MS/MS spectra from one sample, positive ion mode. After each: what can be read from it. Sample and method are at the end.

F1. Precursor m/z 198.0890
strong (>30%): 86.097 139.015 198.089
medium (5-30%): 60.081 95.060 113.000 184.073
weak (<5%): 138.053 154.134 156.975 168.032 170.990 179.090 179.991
Precursor loses C3H9N to 139.015. The ion is C6H17NO4P+. Elutes at 18 s.
Candidates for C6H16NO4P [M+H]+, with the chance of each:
2-[hydroxy(methoxy)phosphoryl]oxyethyl-trimethylazanium, COP(=O)([O-])OCC[N+](C)(C)C: 0.30
other: 0.70

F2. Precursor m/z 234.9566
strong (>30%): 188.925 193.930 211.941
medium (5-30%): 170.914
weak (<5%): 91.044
Reads as inorganic or metal-containing ion. Elutes at 64 s.

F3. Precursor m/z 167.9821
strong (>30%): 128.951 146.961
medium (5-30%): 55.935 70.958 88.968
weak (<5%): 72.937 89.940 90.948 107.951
Reads as inorganic or metal-containing ion. Elutes at 9 s.

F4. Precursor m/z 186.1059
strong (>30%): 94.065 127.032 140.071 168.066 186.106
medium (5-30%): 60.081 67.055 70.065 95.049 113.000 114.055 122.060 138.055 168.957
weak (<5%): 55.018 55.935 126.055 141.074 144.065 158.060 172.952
Precursor loses C3H9N to 127.032. The ion is C8H16N3S+. This scan alone may not settle the call. Elutes at 23 s.
Candidates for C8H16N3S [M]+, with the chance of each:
C[N+](C)(C)CCc1csc(N)n1 (in silico): 0.06
C[N+](C)(C)CCSc1ncc[nH]1 (in silico): 0.05
other: 0.89

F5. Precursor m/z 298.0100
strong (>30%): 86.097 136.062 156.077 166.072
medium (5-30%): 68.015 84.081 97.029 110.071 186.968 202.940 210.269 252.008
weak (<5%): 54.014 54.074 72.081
No formula scored well. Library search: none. Elutes at 24 s.

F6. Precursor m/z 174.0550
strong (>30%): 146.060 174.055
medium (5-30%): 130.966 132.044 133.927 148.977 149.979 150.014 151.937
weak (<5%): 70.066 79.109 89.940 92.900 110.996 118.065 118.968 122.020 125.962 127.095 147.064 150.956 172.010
Precursor loses CO to 146.060, C2H2O to 132.044. The ion is C10H8NO2+. This scan alone may not settle the call. Elutes at 85 s.

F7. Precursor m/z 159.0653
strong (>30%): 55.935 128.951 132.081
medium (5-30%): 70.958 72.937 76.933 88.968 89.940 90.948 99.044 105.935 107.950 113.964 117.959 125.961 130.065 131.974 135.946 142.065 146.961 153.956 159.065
Tentative composition C7H11O4+. Some main peaks are unassigned, so the spectrum may be mixed. Elutes at 55 s.

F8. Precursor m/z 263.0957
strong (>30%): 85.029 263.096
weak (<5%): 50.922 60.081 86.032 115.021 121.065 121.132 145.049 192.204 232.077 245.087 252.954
The ion is C12H15N4OS+. Elutes at 31 s.

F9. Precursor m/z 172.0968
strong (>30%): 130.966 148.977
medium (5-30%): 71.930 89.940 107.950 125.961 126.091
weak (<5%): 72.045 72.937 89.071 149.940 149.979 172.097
The ion is C8H14NO3+. This scan alone may not settle the call. Some main peaks are unassigned, so the spectrum may be mixed. Elutes at 87 s.

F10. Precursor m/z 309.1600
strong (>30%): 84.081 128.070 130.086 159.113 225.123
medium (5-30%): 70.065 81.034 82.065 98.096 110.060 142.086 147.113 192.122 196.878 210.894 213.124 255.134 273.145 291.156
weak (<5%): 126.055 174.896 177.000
No formula scored well. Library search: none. Elutes at 16 s.

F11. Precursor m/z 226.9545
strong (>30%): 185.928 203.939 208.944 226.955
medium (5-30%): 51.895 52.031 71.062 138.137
Reads as inorganic or metal-containing ion. Elutes at 74 s.

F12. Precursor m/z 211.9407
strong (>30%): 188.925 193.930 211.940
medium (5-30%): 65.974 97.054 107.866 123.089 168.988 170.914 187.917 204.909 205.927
Reads as inorganic or metal-containing ion. Elutes at 74 s.

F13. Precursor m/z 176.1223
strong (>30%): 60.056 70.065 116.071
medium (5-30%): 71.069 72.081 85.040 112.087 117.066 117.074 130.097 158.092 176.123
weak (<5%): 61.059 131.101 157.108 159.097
[M+H]+ of C6H14N4O2; best candidate, uncertain: Arginine, NC(N)=NCCCC(N)C(=O)O. Likely class: Carboxylic acids and derivatives. What was isolated is the M+1 isotope of that ion. Elutes at 19 s.

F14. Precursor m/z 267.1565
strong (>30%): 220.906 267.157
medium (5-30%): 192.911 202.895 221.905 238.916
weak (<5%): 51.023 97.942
Reads as inorganic or metal-containing ion. Elutes at 182 s.

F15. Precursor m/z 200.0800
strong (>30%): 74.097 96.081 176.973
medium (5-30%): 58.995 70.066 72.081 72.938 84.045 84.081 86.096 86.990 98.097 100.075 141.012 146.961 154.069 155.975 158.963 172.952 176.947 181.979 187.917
No formula scored well. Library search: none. Elutes at 26 s.

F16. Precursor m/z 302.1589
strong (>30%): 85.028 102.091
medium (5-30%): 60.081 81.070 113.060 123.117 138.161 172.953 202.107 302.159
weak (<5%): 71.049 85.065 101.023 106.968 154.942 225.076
A weak lead: CAR 7:2;O2, C14H23NO6, [M+H]+. Elutes at 35 s.

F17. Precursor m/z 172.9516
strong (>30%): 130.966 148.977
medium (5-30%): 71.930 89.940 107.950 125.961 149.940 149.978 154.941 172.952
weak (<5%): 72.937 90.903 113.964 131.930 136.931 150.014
Reads as inorganic or metal-containing ion. Elutes at 46 s.

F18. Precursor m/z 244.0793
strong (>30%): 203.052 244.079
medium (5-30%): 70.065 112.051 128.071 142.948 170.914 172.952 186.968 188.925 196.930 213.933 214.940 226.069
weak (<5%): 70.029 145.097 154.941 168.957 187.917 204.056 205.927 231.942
Precursor loses H2O to 226.069. Ion C8H15NNaO6+, likely [M+Na]+ of C8H15NO6; structure open. Elutes at 18 s.

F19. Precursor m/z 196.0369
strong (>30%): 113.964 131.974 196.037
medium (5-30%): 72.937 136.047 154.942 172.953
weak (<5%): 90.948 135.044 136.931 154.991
Reads as inorganic or metal-containing ion. Elutes at 118 s.

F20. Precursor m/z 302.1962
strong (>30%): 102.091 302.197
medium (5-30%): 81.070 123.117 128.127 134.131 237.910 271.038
The ion is C15H28NO5+. This scan alone may not settle the call. Elutes at 143 s.
Candidates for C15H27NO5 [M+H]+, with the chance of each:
CC1(C)CC(OC(=O)CCC(=O)O)CC(C)(C)N1CCO: 0.24
other: 0.76

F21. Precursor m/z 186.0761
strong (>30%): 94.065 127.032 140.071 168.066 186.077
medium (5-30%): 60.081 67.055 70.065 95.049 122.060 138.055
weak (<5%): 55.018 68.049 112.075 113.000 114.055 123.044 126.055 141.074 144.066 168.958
Precursor loses H2O to 168.066, CH2O2 to 140.071, CH2O2 + H2O to 122.060. Ion C8H12NO4+, likely [M+H]+ of C8H11NO4; structure open. Likely class: Carboxylic acids and derivatives. Elutes at 20 s.
Candidates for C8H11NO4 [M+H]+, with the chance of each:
2-aminooct-4-ynedioic acid, NC(CC#CCCC(=O)O)C(=O)O: 0.21
3-[(E)-2-carboxyethenyl]pyrrolidine-2-carboxylic acid, O=C(O)C=CC1CCNC1C(=O)O: 0.04
2-amino-4-prop-1-ynylpentanedioic acid, CC#CC(CC(N)C(=O)O)C(=O)O: 0.04
other: 0.71

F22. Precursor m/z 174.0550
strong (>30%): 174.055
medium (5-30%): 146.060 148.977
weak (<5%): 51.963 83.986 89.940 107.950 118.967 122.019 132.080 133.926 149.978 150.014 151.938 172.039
Precursor loses CO to 146.060. Tentative composition C10H8NO2+. Elutes at 115 s.

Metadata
Organism: Mus musculus
Mass spectrometer: Q Exactive
Preparation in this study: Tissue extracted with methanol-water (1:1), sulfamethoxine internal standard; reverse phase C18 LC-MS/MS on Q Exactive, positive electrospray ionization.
Material: kidney
Method: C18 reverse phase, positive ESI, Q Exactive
Sex: female
Extract: methanol-water (1:1)
Data set: ABX 3D Mouse Plates 17-21
